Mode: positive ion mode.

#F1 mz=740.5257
(603.538,100) [C39H71O4+]; (184.076,27) [C12H10NO+]; (265.256,19) [C18H33O+]; (604.530,15); (121.104,14); (263.242,13); (149.132,12) [C11H17+]; (306.280,12) [C20H36NO+]; (599.498,12); (601.497,11) [C35H70O5P+]; (164.010,11); (600.503,10) [C38H66NO4+]; (308.302,10); (133.091,9); (247.243,9) [C18H31+]; (738.574,9); (480.300,7); (145.095,7); (109.099,7); (147.117,7) [C11H15+]; (337.277,7) [C21H37O3+]; (135.121,6); (95.092,6); (196.109,6); (556.453,6); (111.083,6); (107.081,6); (584.370,6) [C31H55NO7P+]
Result: Best ion formula, uncertain: C41H75NO8P+. This scan alone may not settle the call. Retention time: 7.2 min.

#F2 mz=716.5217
(184.074,100) [C5H15NO4P+]; (575.502,80); (577.517,38); (576.512,34) [C33H71NO4P+]; (239.232,10); (337.267,8); (282.282,7) [C18H36NO+]; (575.417,7); (95.087,7); (263.242,6); (313.274,6) [C19H37O3+]; (97.105,6); (149.127,5); (265.249,5); (578.516,5); (123.120,5); (175.151,5); (306.275,4)
Result: The ion is C39H75NO8P+. Likely class: Glycerophospholipids. This scan alone may not settle the call. Retention time: 8.0 min.

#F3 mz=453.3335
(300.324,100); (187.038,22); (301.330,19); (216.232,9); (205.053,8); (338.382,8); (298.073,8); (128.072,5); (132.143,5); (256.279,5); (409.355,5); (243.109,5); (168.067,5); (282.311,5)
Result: Best ion formula, uncertain: C28H46NaO3+. This ion alone may not settle the call. Some main peaks are unassigned, so the spectrum may be mixed. Retention time: 9.2 min.

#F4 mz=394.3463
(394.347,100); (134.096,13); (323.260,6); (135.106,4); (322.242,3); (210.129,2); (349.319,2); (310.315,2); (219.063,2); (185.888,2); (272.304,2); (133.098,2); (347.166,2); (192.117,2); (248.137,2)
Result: Best ion formula, uncertain: C28H44N+. This scan alone may not settle the call. Retention time: 9.0 min.

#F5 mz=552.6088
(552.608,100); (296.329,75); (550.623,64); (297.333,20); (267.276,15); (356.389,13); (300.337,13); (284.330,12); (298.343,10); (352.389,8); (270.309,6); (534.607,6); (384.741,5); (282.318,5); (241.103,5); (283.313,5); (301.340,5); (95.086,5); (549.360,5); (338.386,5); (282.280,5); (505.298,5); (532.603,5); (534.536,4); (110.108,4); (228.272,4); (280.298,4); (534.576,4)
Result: Best ion formula, uncertain: C37H78NO+. This scan alone may not settle the call. Retention time: 9.2 min.

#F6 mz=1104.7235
(682.635,100) [C42H84NO5+]; (683.633,51); (684.642,22); (680.657,21) [C43H86NO4+]; (184.074,15) [C5H15NO4P+]; (300.295,11); (265.249,8); (264.264,7); (485.381,7); (665.632,7); (358.295,7) [C20H40NO4+]; (772.527,6); (198.087,6); (249.164,6); (425.396,6); (538.518,6); (204.186,5); (405.237,5); (664.610,5); (680.604,5); (790.510,5) [C37H77NO14P+]; (182.126,5); (685.677,5)
Result: Tentatively MIPC-D (C24), CCCCCCCCCCCCCCCCCCCCCC(O)C(O)C(=O)NC(COP(=O)(O)OC1C(O)C(O)C(O)C(O)C1OC1OC(CO)C(O)C(O)C1O)C(O)C(O)CCCCCCCCCCCCCC or a related isomer (C54H106NO19P, [M+H]+). Retention time: 7.6 min.
Possible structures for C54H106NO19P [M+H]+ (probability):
- MIPC-D (C24), CCCCCCCCCCCCCCCCCCCCCC(O)C(O)C(=O)NC(COP(=O)(O)OC1C(O)C(O)C(O)C(O)C1OC1OC(CO)C(O)C(O)C1O)C(O)C(O)CCCCCCCCCCCCCC: 0.10
- something else: 0.90

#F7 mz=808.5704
(184.074,100) [C5H15NO4P+]; (146.983,15); (207.999,12); (623.499,10); (185.076,8); (222.088,6); (550.349,4)
Result: Best ion formula, uncertain: C42H83NO11P+. The call may need more than this one scan. Retention time: 8.4 min.
Possible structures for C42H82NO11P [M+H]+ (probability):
- CCCCCCCCCCCCCCCC(=O)OCC(COP(=O)([O-])OCC[N+](C)(C)C)OC(=O)CCCCCCCC1OOC(CCCCCCCC)O1: 0.15
- something else: 0.85

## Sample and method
MS platform: maXis
Run type: blank
Dataset: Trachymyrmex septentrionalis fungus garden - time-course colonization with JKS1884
